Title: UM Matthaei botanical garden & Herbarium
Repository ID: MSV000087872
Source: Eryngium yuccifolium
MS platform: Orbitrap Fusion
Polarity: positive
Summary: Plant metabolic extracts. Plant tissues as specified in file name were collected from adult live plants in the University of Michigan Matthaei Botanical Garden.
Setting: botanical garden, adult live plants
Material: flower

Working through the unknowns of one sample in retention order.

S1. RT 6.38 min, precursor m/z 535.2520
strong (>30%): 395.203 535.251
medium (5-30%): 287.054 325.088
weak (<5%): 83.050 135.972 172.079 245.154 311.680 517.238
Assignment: Ion formula probably C26H40NaO10+.

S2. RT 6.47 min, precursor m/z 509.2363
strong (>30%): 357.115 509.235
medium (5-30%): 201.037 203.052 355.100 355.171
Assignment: Ion C24H38NaO10+, likely [M+Na]+ of C24H38O10; structure open. This scan alone may not settle the call.

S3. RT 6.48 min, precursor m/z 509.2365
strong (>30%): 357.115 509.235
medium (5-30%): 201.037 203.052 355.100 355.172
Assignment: Ion C24H38NaO10+, likely [M+Na]+ of C24H38O10; structure open. This scan alone may not settle the call.
